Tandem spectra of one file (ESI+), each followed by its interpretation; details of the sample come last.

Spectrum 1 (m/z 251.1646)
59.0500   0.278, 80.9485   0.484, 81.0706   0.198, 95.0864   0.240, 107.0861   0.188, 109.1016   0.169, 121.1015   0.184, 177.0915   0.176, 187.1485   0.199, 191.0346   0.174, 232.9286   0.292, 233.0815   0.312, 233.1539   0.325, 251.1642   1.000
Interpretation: Ion C15H23O3+, likely [M+H]+ of C15H22O3; structure open. Confidence 0.94. Observed at 12 s.
Peaks: 251.1642 = C15H23O3+ (precursor); 233.1539 = C15H21O2+ (H2O lost); 187.1485 = C14H19+ (CH2O2 + H2O lost); 177.0915 = C11H13O2+ (C4H10O lost); 121.1015 = C9H13+; 109.1016 = C8H13+; 107.0861 = C8H11+; 95.0864 = C7H11+; 81.0706 = C6H9+; 59.0500 = C3H7O+

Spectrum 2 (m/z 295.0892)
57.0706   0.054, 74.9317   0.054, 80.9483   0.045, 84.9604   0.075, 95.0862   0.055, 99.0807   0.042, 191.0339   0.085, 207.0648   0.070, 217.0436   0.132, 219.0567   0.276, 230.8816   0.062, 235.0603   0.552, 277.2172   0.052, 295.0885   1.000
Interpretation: Neutral losses: C6H6 to 217.0436. Small ions: 99.0807 C6H11O+, 95.0862 C7H11+, 57.0706 C4H9+. Observed at 13 s.

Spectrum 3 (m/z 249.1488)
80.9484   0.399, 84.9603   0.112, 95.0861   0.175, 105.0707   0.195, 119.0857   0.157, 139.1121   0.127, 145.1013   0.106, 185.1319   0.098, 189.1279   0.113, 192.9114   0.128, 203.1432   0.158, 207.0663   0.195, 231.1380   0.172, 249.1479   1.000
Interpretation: The ion is C15H21O3+. Confidence 1.00. Observed at 14 s.
Peaks: 249.1479 = C15H21O3+ (precursor); 231.1380 = C15H19O2+ (H2O lost); 203.1432 = C14H19O+ (CH2O2 lost); 189.1279 = C13H17O+ (C2H4O2 lost); 145.1013 = C11H13+; 139.1121 = C9H15O+; 119.0857 = C9H11+; 105.0707 = C8H9+; 95.0861 = C7H11+

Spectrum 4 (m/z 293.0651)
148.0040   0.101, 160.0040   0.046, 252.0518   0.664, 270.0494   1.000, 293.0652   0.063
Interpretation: Reads as metal adduct ion. Confidence 0.50. Observed at 18 s.

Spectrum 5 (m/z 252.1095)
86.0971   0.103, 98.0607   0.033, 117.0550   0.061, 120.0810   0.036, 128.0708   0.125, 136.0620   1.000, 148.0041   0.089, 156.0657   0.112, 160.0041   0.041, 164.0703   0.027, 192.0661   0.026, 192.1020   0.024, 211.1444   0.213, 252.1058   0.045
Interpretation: [M+H]+ of C10H13N5O3; best candidate, uncertain: Deoxyadenosine, Nc1ncnc2c1ncn2C1CC(O)C(CO)O1. Confidence 0.52. Observed at 23 s.
Candidates for C10H13N5O3 [M+H]+, with the chance of each: Deoxyadenosine, Nc1ncnc2c1ncn2C1CC(O)C(CO)O1 0.52; 5'-deoxyadenosine, CC1OC(n2cnc3c(N)ncnc32)C(O)C1O 0.05; something else 0.43
Peaks: 156.0657 = C7H10NO3+ (C3H4N4 lost); 136.0620 = C5H6N5+; 128.0708 = C6H10NO2+; 117.0550 = C5H9O3+

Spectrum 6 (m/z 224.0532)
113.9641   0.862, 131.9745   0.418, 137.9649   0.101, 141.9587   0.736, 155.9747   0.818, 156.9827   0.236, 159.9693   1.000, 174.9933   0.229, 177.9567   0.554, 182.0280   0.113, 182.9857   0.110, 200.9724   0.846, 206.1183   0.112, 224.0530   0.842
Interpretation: Unassigned. Observed at 25 s.

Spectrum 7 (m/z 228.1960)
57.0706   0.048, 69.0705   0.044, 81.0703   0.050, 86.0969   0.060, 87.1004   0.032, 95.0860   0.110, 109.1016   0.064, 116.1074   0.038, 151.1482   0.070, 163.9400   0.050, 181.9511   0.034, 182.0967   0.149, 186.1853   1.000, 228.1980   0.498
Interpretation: Ion C13H26NO2+, likely [M+H]+ of C13H25NO2; structure open. Confidence 0.90. Observed at 43 s.
Candidates for C13H25NO2 [M+H]+, with the chance of each: N-(9-methyl-8-oxodecyl)acetamide, CC(=O)NCCCCCCCC(=O)C(C)C 0.14; N-(10-oxoundecyl)acetamide, CC(=O)CCCCCCCCCNC(C)=O 0.13; CCCC(O)CC1CCCC(CC(C)=O)N1 0.12; N-(8-oxoundecyl)acetamide, CCCC(=O)CCCCCCCNC(C)=O 0.04; something else 0.57
Peaks: 228.1980 = C13H26NO2+ (precursor); 186.1853 = C11H24NO+ (C2H2O lost); 151.1482 = C11H19+ (C2H7NO2 lost); 109.1016 = C8H13+; 95.0860 = C7H11+; 86.0969 = C5H12N+; 81.0703 = C6H9+; 69.0705 = C5H9+; 57.0706 = C4H9+

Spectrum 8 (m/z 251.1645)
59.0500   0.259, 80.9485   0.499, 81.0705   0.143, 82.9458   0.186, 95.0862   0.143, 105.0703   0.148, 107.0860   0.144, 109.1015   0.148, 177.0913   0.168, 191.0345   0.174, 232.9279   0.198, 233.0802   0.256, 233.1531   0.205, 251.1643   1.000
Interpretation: Ion C15H23O3+, likely [M+H]+ of C15H22O3; structure open. Confidence 0.94. Observed at 72 s.
Peaks: 251.1643 = C15H23O3+ (precursor); 177.0913 = C11H13O2+ (C4H10O lost); 109.1015 = C8H13+; 107.0860 = C8H11+; 105.0703 = C8H9+; 95.0862 = C7H11+; 81.0705 = C6H9+; 59.0500 = C3H7O+

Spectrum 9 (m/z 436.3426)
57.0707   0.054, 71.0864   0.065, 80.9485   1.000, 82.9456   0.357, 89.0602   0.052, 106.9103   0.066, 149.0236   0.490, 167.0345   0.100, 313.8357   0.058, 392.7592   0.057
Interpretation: Tentative composition C26H46NO4+. Much of the strong signal is not assigned to this ion. Observed at 128 s.

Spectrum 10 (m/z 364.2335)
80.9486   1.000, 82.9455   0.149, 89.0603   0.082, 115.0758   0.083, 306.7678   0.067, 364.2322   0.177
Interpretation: Small ions: 115.0758 C6H11O2+, 89.0603 C4H9O2+. Observed at 139 s.

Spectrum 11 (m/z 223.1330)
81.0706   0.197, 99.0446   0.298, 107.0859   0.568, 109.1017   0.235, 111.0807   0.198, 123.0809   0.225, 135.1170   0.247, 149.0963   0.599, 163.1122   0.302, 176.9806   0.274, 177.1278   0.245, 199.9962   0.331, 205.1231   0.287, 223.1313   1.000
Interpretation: Neutral losses: H2O to 205.1231, CH2O2 to 177.1278, C2H4O2 to 163.1122. Small ions: 163.1122 C11H15O+, 149.0963 C10H13O+, 135.1170 C10H15+, 123.0809 C8H11O+, 111.0807 C7H11O+, 109.1017 C8H13+, 107.0859 C8H11+, 99.0446 C5H7O2+, 81.0706 C6H9+. Observed at 148 s.

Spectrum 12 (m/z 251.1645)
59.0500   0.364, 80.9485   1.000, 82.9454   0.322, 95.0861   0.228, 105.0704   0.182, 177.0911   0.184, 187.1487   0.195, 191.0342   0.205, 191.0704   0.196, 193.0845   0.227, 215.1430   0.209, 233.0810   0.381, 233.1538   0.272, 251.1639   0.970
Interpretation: Ion C15H23O3+, likely [M+H]+ of C15H22O3; structure open. Confidence 0.92. Observed at 148 s.
Peaks: 251.1639 = C15H23O3+ (precursor); 233.1538 = C15H21O2+ (H2O lost); 215.1430 = C15H19O+ (2 H2O lost); 187.1487 = C14H19+ (CH2O2 + H2O lost); 177.0911 = C11H13O2+ (C4H10O lost); 105.0704 = C8H9+; 95.0861 = C7H11+; 59.0500 = C3H7O+

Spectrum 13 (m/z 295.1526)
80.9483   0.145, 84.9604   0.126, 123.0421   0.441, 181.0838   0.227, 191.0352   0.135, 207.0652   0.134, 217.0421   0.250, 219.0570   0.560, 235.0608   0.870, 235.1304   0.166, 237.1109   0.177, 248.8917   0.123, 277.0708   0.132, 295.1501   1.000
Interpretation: Unassigned. Observed at 160 s.

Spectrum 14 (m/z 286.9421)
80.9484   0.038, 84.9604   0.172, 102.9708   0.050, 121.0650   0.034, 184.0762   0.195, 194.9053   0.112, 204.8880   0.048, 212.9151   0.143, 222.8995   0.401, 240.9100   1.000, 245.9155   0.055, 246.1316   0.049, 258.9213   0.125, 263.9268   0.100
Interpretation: Reads as inorganic or metal-containing ion. Confidence 0.80. Observed at 170 s.

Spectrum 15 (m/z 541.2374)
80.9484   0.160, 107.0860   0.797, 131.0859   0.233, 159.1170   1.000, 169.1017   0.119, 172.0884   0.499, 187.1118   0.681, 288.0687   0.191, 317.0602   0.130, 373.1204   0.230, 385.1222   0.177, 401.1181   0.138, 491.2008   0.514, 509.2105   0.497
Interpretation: Ion C29H37N2O6S+, likely [M+H]+ of C29H36N2O6S; structure open. Confidence 0.72. Observed at 175 s.
Peaks: 509.2105 = C28H33N2O5S+ (CH4O lost); 491.2008 = C28H31N2O4S+ (CH6O2 lost); 401.1181 = C20H21N2O5S+; 385.1222 = C20H21N2O4S+; 317.0602 = C15H13N2O4S+; 187.1118 = C13H15O+; 172.0884 = C12H12O+•; 169.1017 = C13H13+; 159.1170 = C12H15+; 131.0859 = C10H11+; 107.0860 = C8H11+

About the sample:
Acquired on: Q Exactive
Preparation in this study: Fecal extracts and synthetic bile acid standards analysed by LC-MS/MS on a Q Exactive; some samples spiked with standards at 0.3 uM.
Sample metadata: material: phenylalanine-conjugated bile acid standard; run type: standard
Study: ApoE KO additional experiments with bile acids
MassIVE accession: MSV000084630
